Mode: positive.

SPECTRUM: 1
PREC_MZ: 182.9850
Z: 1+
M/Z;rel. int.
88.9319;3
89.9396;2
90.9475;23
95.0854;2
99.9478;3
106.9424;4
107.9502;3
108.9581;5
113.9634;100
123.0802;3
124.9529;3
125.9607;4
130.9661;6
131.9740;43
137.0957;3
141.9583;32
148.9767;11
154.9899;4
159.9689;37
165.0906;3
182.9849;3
Likely inorganic or metal-containing ion. Eluted at 0.5 min.

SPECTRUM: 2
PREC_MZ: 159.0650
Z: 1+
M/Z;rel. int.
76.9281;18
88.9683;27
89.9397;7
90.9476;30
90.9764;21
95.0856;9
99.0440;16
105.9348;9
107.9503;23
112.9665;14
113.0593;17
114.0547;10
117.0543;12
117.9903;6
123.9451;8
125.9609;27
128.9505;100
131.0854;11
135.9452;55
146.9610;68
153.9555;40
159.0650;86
The ion is C7H11O4+. May be an in-source fragment. Much of the strong signal is not assigned to this ion. Eluted at 0.5 min.

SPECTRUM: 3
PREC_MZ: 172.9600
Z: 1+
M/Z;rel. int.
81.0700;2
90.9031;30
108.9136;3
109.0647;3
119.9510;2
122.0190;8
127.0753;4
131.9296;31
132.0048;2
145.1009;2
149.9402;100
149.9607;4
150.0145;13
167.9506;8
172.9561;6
Likely inorganic or metal-containing ion. Eluted at 0.5 min.

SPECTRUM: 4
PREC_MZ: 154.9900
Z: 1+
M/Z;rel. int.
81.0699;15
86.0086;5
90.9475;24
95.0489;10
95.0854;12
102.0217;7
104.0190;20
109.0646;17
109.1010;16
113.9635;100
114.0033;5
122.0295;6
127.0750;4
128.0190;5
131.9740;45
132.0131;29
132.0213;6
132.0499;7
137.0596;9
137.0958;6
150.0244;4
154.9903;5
Probably not a sample metabolite as such: iron adduct ion, FeC4H7N2O+. Eluted at 0.5 min.

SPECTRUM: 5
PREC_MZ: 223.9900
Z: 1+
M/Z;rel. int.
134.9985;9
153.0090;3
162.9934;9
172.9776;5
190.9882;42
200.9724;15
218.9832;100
Likely metal adduct ion. Eluted at 0.6 min.

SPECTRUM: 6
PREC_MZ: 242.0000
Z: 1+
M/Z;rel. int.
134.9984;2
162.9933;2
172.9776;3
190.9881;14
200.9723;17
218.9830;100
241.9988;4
Likely inorganic or metal-containing ion. Eluted at 0.6 min.

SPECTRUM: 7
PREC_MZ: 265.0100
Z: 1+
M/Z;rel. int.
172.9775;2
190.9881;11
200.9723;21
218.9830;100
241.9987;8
Likely inorganic or metal-containing ion. Eluted at 0.6 min.

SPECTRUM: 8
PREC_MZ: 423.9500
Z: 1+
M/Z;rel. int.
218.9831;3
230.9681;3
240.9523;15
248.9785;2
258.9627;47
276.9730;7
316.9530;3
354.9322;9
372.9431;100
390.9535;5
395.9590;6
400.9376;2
Likely inorganic or metal-containing ion. Eluted at 0.6 min.

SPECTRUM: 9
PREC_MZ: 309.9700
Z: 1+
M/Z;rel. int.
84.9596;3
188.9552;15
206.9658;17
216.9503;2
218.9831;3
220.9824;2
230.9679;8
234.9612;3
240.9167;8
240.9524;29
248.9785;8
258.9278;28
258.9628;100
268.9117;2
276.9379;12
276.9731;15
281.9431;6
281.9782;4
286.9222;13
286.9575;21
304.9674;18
Likely inorganic or metal-containing ion. Eluted at 0.6 min.

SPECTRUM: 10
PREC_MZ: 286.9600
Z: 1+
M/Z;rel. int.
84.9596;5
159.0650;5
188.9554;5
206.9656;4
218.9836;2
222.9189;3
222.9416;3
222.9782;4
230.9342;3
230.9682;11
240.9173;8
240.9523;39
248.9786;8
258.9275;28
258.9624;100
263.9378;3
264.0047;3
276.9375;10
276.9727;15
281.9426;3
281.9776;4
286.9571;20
Likely inorganic or metal-containing ion. Eluted at 0.6 min.

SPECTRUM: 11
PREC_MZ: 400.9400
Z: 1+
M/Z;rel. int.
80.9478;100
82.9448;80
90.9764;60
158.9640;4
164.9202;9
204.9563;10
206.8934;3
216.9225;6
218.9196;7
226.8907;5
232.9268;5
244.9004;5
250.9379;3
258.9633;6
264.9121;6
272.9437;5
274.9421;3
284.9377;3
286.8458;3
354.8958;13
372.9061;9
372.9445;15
Likely inorganic or metal-containing ion. Eluted at 0.6 min.

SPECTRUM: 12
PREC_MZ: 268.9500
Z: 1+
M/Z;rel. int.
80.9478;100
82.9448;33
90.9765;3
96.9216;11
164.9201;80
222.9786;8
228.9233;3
Likely inorganic or metal-containing ion. Eluted at 0.6 min.

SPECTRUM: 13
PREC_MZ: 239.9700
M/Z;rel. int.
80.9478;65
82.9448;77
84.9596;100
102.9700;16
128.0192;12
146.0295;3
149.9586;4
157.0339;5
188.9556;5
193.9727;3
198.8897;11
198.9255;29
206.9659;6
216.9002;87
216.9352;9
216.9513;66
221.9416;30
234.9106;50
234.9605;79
Likely inorganic or metal-containing ion. Eluted at 0.6 min.

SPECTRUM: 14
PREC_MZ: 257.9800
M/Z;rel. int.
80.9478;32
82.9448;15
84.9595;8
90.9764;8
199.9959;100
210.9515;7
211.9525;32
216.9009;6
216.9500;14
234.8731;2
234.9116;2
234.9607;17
Likely inorganic or metal-containing ion. Eluted at 0.6 min.

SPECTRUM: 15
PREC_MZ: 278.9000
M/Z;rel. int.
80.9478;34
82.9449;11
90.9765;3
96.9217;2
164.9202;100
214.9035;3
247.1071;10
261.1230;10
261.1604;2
Likely inorganic or metal-containing ion. Eluted at 0.6 min.

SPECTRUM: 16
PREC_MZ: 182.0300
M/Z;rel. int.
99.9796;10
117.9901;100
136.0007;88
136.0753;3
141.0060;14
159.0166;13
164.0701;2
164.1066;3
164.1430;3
Tentative formulas, best first: C5H12NO2S2+ (score 0.25, explains 50%). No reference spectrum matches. Eluted at 0.6 min.

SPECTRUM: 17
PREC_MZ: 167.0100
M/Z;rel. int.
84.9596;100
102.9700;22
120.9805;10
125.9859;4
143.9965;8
Probably not a sample metabolite as such: calcium adduct ion, CaC3H8N2O2Na+. Eluted at 0.6 min.

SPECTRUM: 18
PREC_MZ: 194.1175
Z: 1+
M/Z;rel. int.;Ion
84.0111;1;
91.0541;2;C7H7+
94.0650;2;C6H8N+
102.0217;5;
107.0005;2;
112.0059;3;
120.0323;1;
120.0805;1;
121.0882;1;
129.0198;1;
130.0163;31;
134.0960;3;C9H12N+ (loss of C2H4O2)
135.0437;4;C8H7O2+ (loss of C3H9N)
136.1118;1;C9H14N+ (loss of C2H2O2)
148.0267;5;
148.1117;12;C10H14N+ (loss of CH2O2)
153.0322;3;
162.0908;2;C10H12NO+ (loss of CH4O)
176.0720;1;
176.1065;34;C11H14NO+ (loss of H2O)
176.1408;3;
194.1172;100;C11H16NO2+ precursor
Ion formula probably C11H16NO2+. Eluted at 0.6 min.

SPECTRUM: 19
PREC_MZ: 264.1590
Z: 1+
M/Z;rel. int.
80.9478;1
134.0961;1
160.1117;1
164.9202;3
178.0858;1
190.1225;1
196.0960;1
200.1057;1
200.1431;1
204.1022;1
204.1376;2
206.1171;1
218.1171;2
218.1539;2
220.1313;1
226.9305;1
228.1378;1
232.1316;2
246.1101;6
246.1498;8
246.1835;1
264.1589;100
Ion formula probably C15H22NO3+. Eluted at 0.7 min.

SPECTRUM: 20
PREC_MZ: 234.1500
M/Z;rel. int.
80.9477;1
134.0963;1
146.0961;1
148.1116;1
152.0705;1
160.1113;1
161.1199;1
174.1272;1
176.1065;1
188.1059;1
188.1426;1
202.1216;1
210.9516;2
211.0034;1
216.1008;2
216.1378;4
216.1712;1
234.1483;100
Fragments with one fitting formula: 174.1272 C12H16N+, 160.1113 C11H14N+, 152.0705 C8H10NO2+, 148.1116 C10H14N+, 146.0961 C10H12N+, 134.0963 C9H12N+. No formula scored well. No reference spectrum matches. Eluted at 0.7 min.

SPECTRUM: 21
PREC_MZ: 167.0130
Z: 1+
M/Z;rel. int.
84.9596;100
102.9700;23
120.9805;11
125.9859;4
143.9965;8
Likely inorganic or metal-containing ion. Eluted at 0.7 min.

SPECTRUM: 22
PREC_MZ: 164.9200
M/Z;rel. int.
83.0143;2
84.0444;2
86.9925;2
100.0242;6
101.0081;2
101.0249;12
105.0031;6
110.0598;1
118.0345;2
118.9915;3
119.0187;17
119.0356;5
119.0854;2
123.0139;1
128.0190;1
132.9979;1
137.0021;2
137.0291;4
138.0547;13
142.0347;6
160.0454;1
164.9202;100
No formula scored well. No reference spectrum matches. Eluted at 0.7 min.
